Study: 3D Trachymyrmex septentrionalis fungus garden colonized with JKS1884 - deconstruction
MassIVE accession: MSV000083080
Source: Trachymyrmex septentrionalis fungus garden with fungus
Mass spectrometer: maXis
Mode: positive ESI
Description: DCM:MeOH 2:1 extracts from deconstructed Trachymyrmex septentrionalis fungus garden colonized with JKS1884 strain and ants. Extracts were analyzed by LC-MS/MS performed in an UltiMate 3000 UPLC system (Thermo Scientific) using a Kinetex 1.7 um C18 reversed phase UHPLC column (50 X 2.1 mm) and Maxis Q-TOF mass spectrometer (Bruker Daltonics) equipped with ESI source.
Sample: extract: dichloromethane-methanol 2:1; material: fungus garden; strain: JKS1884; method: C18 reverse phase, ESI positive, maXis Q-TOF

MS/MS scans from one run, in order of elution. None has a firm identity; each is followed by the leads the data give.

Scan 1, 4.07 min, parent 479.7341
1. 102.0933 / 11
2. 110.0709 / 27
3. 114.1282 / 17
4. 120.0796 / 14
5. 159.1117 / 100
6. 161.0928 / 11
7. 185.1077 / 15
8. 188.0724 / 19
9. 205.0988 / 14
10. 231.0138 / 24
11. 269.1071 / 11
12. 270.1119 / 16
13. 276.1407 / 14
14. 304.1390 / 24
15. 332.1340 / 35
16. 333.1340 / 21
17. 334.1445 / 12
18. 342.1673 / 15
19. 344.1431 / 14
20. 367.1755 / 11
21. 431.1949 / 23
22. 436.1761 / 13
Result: Fragments with one fitting formula: 114.1282 C7H16N+, 110.0709 C5H8N3+. Possible markers: 110.0709 (histidine immonium).

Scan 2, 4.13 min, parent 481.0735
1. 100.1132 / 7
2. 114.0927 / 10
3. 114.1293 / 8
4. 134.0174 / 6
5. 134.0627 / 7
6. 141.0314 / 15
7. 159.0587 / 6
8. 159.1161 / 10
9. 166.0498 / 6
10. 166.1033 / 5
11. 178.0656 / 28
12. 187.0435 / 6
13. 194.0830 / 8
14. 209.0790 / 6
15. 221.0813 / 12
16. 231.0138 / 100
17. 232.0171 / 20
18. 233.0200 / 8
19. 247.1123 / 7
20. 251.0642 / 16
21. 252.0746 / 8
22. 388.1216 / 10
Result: Likely formula C20H20N2O8S2 ([M+H]+, ion C20H21N2O8S2+). This scan alone may not settle the call.
Structure candidates for C20H20N2O8S2 [M+H]+, most likely first: Gliovirin, COc1ccc(C2SSC34CC56OC5C=CC(O)C6ON3C(=O)C2NC4=O)c(O)c1OC 0.13; COc1ccc(C2SC3NC(=O)C4(CC56OC5C=CC(O)C6ON4C3=O)S2)c(O)c1OC 0.04; not listed 0.83
Peaks: 134.0627: C5H12NOS+; 159.0587: C6H11N2OS+; 159.1161: C12H15+; 166.0498: C8H8NO3+; 178.0656: C13H8N+; 221.0813: C12H13O4+; 251.0642: C15H11N2S+

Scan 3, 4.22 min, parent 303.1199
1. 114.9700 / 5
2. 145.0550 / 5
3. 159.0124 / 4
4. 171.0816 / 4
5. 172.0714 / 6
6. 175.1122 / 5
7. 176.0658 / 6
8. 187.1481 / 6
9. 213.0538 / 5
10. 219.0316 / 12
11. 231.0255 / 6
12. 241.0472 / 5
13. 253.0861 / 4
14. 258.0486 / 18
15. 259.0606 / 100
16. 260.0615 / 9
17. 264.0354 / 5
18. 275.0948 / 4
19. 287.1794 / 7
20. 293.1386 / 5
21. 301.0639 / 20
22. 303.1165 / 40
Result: Best ion formula, uncertain: C15H20NaO5+. Some main peaks are unassigned, so the spectrum may be mixed.

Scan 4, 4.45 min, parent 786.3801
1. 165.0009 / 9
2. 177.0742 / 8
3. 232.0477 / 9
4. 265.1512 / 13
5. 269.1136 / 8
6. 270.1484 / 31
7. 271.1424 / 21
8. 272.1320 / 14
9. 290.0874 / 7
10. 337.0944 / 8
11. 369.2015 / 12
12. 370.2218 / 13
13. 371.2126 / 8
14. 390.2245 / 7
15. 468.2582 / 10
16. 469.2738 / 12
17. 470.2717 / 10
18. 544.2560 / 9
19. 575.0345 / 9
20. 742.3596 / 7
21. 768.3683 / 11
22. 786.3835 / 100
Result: Best ion formula, uncertain: C39H53N7NaO9+. This scan alone may not settle the call.
Structure candidates for C39H53N7O9 [M+Na]+, most likely first: Talaromin A, CCC(C)C1NC(=O)C(C)NC(=O)C(C(C)O)NC(=O)C(Cc2ccc(O)cc2)NC(=O)C(C(C)C)NC(=O)c2ccccc2NC(=O)C2CCCN2C1=O 0.10; not listed 0.90
Peaks: 165.0009: C2H6NaO7+; 177.0742: C6H10N4NaO+; 270.1484: C17H20NO2+; 271.1424: C14H20N2NaO2+; 768.3683: C39H51N7NaO8+ (H2O lost); 786.3835: C39H53N7NaO9+ precursor

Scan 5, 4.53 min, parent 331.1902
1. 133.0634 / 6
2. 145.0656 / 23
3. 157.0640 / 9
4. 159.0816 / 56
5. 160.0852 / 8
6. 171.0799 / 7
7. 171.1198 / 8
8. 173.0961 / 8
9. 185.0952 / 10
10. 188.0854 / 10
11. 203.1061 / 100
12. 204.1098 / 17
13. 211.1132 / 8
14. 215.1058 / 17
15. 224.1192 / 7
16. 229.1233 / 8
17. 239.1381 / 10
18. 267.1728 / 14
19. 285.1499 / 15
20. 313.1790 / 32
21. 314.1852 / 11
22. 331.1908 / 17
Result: Likely 15-Hydroxy-7-oxodehydroabietic acid, CC(C)(O)c1ccc2c(c1)C(=O)CC1C(C)(C(=O)O)CCCC21C or a close isomer (C20H26O4, [M+H]+). Likely class: Prenol lipids.
Structure candidates for C20H26O4 [M+H]+, most likely first: 15-Hydroxy-7-oxodehydroabietic acid, CC(C)(O)c1ccc2c(c1)C(=O)CC1C(C)(C(=O)O)CCCC21C 0.46; CC(CO)c1ccc2c(c1)C(=O)CC1C(C)(C(=O)O)CCCC21C (in silico) 0.03; not listed 0.51
Peaks: 145.0656: C10H9O+; 157.0640: C11H9O+; 171.0799: C12H11O+; 173.0961: C12H13O+; 185.0952: C13H13O+; 203.1061: C13H15O2+; 215.1058: C14H15O2+; 229.1233: C15H17O2+; 285.1499: C18H21O3+ (C2H6O lost); 313.1790: C20H25O3+ (H2O lost); 331.1908: C20H27O4+ precursor

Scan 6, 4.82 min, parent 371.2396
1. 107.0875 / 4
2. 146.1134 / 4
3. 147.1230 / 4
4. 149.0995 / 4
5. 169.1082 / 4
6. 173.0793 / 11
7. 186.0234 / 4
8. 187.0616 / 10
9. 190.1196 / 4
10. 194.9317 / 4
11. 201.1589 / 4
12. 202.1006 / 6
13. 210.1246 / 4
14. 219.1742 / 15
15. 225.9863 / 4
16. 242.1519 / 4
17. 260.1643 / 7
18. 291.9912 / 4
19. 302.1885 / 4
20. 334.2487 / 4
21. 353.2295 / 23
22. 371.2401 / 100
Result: Formula candidates: C16H31N6O4+ (58% of fragment height). Precursor loses H2O to 353.2295. Fragments with one fitting formula: 169.1082 C7H13N4O+.

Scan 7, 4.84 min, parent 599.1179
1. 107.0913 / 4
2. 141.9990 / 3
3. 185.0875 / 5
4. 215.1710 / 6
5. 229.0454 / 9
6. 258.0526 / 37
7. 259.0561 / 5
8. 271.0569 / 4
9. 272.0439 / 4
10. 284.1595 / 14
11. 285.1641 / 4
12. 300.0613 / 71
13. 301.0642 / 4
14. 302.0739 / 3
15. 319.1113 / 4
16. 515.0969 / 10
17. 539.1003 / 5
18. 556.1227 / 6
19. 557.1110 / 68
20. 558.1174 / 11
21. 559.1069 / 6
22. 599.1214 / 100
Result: Best ion formula, uncertain: C32H23O12+.
Peaks: 258.0526: C14H10O5+•; 300.0613: C16H12O6+•; 319.1113: C24H15O+; 515.0969: C28H19O10+ (C4H4O2 lost); 539.1003: C30H19O10+ (C2H4O2 lost); 557.1110: C30H21O11+ (C2H2O lost); 558.1174: C30H22O11+•; 599.1214: C32H23O12+ precursor

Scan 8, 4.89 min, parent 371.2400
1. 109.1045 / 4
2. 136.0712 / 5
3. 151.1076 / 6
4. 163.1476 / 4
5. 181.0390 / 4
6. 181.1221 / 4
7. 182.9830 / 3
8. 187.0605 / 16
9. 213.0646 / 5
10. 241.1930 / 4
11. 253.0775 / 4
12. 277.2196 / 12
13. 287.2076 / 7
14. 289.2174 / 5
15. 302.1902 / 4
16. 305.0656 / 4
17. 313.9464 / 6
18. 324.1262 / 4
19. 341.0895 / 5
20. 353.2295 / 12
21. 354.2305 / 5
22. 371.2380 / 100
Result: Precursor loses H2O to 353.2295. Fragments with one fitting formula: 163.1476 C12H19+, 151.1076 C5H15N2O3+.

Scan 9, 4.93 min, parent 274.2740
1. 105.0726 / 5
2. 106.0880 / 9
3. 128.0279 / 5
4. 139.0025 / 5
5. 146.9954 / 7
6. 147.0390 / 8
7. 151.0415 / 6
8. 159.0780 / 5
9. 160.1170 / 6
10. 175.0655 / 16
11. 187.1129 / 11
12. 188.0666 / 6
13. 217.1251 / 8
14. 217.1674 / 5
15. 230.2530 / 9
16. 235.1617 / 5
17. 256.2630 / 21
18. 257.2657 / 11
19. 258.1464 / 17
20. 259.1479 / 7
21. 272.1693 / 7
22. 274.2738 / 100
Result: Ion formula C16H36NO2+; adduct and structure open.

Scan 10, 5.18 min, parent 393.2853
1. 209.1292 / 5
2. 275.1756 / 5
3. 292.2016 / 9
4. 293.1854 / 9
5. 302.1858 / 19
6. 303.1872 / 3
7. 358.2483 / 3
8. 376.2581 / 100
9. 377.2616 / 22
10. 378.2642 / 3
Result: Tentatively CC(C)(C)C(=O)Nc1cc(NC(=O)C(C)(C)C)cc(NC(=O)C(C)(C)C)c1 (C21H33N3O3, [M+NH4]+). Likely class: Benzene and substituted derivatives.
Structure candidates for C21H33N3O3 [M+NH4]+, most likely first: CC(C)(C)C(=O)Nc1cc(NC(=O)C(C)(C)C)cc(NC(=O)C(C)(C)C)c1 0.67; N-[3,5-bis(2-methylbutanoylamino)phenyl]-2-methylbutanamide, CCC(C)C(=O)Nc1cc(NC(=O)C(C)CC)cc(NC(=O)C(C)CC)c1 0.05; not listed 0.28
Peaks: 209.1292: C11H17N2O2+; 275.1756: C16H23N2O2+; 292.2016: C16H26N3O2+; 293.1854: C16H25N2O3+; 376.2581: C21H34N3O3+ (NH3 lost)

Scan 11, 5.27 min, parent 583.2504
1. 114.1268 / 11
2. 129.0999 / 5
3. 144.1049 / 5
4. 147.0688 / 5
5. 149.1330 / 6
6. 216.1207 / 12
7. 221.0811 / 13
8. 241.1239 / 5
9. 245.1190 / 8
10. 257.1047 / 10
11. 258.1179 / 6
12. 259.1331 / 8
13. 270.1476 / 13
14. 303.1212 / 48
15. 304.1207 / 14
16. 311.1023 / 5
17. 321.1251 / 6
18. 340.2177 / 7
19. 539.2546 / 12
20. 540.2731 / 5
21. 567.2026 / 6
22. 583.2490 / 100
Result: Best ion formula, uncertain: C30H40NaO10+. This scan alone may not settle the call.
Peaks: 149.1330: C11H17+; 221.0811: C12H13O4+; 259.1331: C16H19O3+; 270.1476: C14H22O5+•; 583.2490: C30H40NaO10+ precursor

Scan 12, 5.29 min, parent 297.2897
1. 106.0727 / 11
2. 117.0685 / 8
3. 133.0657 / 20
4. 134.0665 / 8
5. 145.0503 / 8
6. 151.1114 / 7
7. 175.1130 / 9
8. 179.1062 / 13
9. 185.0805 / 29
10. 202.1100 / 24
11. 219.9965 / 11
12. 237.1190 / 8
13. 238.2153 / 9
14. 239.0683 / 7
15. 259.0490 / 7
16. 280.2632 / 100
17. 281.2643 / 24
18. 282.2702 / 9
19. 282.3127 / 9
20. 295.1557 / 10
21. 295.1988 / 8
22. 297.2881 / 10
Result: A weak lead: FA 14:1 amide of putrescine, C18H36N2O, [M+H]+. Some main peaks are unassigned, so the spectrum may be mixed.

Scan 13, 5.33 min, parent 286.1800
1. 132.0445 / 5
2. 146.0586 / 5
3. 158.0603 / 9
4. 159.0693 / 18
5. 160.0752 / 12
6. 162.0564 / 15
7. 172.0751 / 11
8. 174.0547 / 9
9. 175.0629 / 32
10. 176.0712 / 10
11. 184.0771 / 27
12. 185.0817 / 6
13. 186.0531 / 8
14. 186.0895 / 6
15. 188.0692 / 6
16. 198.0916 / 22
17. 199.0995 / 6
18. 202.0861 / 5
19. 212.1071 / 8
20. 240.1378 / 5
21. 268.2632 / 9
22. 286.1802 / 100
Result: Precursor loses C2H6O to 240.1378.

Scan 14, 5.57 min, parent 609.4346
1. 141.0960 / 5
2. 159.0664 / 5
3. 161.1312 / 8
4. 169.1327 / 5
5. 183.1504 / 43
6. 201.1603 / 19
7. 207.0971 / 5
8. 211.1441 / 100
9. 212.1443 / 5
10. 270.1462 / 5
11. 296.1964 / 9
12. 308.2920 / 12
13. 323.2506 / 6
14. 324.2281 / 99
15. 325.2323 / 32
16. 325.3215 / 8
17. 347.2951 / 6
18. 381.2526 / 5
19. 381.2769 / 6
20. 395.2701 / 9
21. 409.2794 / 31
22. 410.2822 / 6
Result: Likely formula C31H56N6O6 ([M+H]+, ion C31H57N6O6+).
Structure candidates for C31H56N6O6 [M+H]+, most likely first: CCC(C)C(NC(=O)C1CCCN1)C(=O)NC(CC(C)C)C(=O)NC(C)(C)C(=O)N1CCCC1C(=O)NC(CO)C(C)C 0.12; not listed 0.88
Peaks: 159.0664: C8H7N4+; 169.1327: C9H17N2O+; 201.1603: C10H21N2O2+; 207.0971: C7H15N2O5+; 211.1441: C11H19N2O2+; 212.1443: C15H18N+; 296.1964: C15H26N3O3+; 324.2281: C17H30N3O3+; 325.3215: C20H41N2O+; 347.2951: C23H39O2+; 381.2769: C21H37N2O4+; 409.2794: C21H37N4O4+

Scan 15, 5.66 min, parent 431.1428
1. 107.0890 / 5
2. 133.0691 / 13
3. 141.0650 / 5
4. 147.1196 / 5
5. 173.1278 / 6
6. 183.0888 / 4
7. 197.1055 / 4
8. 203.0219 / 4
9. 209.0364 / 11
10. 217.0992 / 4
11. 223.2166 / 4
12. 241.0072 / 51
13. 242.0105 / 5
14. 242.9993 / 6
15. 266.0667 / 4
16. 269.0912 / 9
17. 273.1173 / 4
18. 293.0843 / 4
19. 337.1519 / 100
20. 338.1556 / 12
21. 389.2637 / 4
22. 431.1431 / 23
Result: Tentatively bis(methylthio)silvatin, CSC1C(=O)N(C)C(Cc2ccc(OCC=C(C)C)cc2)(SC)C(=O)N1C or a related isomer (C20H28N2O3S2, [M+Na]+). Likely class: Carboxylic acids and derivatives.
Structure candidates for C20H28N2O3S2 [M+Na]+, most likely first: bis(methylthio)silvatin, CSC1C(=O)N(C)C(Cc2ccc(OCC=C(C)C)cc2)(SC)C(=O)N1C 0.63; CC=C(C)COc1ccc(CC2(SC)C(=O)N(C)C(SC)C(=O)N2C)cc1 0.06; not listed 0.31
Peaks: 133.0691: C6H13OS+; 141.0650: C6H9N2O2+; 147.1196: C8H19S+; 173.1278: C8H17N2O2+; 183.0888: C10H12N2Na+; 197.1055: C11H14N2Na+; 241.0072: C7H10N2NaO2S2+; 266.0667: C13H16NOS2+; 269.0912: C13H14N2NaO3+; 337.1519: C18H22N2NaO3+ (C2H6S2 lost); 431.1431: C20H28N2NaO3S2+ precursor

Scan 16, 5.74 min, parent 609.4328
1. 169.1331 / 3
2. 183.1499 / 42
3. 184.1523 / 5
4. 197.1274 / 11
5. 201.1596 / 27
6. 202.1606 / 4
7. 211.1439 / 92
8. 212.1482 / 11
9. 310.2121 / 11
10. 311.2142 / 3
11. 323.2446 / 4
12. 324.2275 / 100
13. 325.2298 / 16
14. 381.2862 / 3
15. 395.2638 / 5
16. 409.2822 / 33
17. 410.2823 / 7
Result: Likely formula C31H56N6O6 ([M+H]+, ion C31H57N6O6+).
Structure candidates for C31H56N6O6 [M+H]+, most likely first: CCC(C)C(NC(=O)C1CCCN1)C(=O)NC(CC(C)C)C(=O)NC(C)(C)C(=O)N1CCCC1C(=O)NC(CO)C(C)C 0.13; not listed 0.87
Peaks: 183.1499: C10H19N2O+; 201.1596: C10H21N2O2+; 211.1439: C11H19N2O2+; 310.2121: C16H28N3O3+; 324.2275: C17H30N3O3+; 395.2638: C20H35N4O4+

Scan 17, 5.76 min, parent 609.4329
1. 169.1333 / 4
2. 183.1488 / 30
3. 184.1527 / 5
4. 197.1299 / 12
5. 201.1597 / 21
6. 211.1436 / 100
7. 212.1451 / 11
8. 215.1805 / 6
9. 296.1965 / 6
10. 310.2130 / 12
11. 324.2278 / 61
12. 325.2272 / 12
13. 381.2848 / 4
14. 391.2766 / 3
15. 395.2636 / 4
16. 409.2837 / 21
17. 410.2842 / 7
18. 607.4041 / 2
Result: Likely formula C31H56N6O6 ([M+H]+, ion C31H57N6O6+).
Structure candidates for C31H56N6O6 [M+H]+, most likely first: CCC(C)C(NC(=O)C1CCCN1)C(=O)NC(CC(C)C)C(=O)NC(C)(C)C(=O)N1CCCC1C(=O)NC(CO)C(C)C 0.13; not listed 0.87
Peaks: 183.1488: C10H19N2O+; 201.1597: C10H21N2O2+; 211.1436: C11H19N2O2+; 215.1805: C16H23+; 296.1965: C15H26N3O3+; 310.2130: C16H28N3O3+; 324.2278: C17H30N3O3+; 325.2272: C21H29N2O+; 395.2636: C20H35N4O4+; 409.2837: C23H39NO5+•

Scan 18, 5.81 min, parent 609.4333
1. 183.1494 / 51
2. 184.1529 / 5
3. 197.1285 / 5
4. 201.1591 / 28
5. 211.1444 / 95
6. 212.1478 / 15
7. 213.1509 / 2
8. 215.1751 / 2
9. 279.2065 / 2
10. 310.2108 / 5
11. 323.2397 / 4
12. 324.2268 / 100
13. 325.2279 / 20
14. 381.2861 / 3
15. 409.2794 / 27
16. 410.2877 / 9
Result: Likely formula C31H56N6O6 ([M+H]+, ion C31H57N6O6+).
Structure candidates for C31H56N6O6 [M+H]+, most likely first: CCC(C)C(NC(=O)C1CCCN1)C(=O)NC(CC(C)C)C(=O)NC(C)(C)C(=O)N1CCCC1C(=O)NC(CO)C(C)C 0.13; not listed 0.87
Peaks: 183.1494: C10H19N2O+; 197.1285: C10H17N2O2+; 201.1591: C10H21N2O2+; 211.1444: C11H19N2O2+; 323.2397: C12H31N6O4+; 409.2794: C21H37N4O4+

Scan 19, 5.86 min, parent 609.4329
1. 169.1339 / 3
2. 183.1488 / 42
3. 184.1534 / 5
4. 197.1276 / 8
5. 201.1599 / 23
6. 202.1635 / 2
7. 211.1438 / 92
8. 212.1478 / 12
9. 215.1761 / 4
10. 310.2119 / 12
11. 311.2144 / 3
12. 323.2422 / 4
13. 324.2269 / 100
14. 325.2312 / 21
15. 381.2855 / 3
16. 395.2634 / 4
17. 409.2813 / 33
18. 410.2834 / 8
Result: Likely formula C31H56N6O6 ([M+H]+, ion C31H57N6O6+).
Structure candidates for C31H56N6O6 [M+H]+, most likely first: CCC(C)C(NC(=O)C1CCCN1)C(=O)NC(CC(C)C)C(=O)NC(C)(C)C(=O)N1CCCC1C(=O)NC(CO)C(C)C 0.13; not listed 0.87
Peaks: 183.1488: C10H19N2O+; 197.1276: C10H17N2O2+; 201.1599: C10H21N2O2+; 211.1438: C11H19N2O2+; 310.2119: C16H28N3O3+; 323.2422: C16H35O6+; 409.2813: C21H37N4O4+

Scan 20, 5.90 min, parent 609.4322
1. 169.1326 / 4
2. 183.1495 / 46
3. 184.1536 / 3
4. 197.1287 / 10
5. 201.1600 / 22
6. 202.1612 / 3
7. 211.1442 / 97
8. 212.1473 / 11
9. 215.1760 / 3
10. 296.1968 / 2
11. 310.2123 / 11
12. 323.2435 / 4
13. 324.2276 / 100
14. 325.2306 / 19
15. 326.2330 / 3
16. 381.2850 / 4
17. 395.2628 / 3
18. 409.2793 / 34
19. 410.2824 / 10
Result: Likely formula C31H56N6O6 ([M+H]+, ion C31H57N6O6+).
Structure candidates for C31H56N6O6 [M+H]+, most likely first: CCC(C)C(NC(=O)C1CCCN1)C(=O)NC(CC(C)C)C(=O)NC(C)(C)C(=O)N1CCCC1C(=O)NC(CO)C(C)C 0.13; not listed 0.87
Peaks: 183.1495: C10H19N2O+; 197.1287: C10H17N2O2+; 201.1600: C10H21N2O2+; 211.1442: C11H19N2O2+; 310.2123: C16H28N3O3+; 324.2276: C17H30N3O3+; 409.2793: C21H37N4O4+

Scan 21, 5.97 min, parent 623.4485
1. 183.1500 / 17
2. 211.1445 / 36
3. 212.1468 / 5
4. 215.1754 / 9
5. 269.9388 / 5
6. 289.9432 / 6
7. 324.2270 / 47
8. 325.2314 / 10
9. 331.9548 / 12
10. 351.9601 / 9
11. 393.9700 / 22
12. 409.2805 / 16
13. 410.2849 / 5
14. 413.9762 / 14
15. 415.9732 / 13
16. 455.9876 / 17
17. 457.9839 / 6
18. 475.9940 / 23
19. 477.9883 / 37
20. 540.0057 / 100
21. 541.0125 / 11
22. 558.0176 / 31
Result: Best ion formula, uncertain: C32H59N6O6+.

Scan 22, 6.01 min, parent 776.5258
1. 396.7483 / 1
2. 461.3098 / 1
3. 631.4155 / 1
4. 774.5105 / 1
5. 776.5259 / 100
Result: Best ion formula, uncertain: C38H71N7NaO8+. This ion alone may not settle the call.
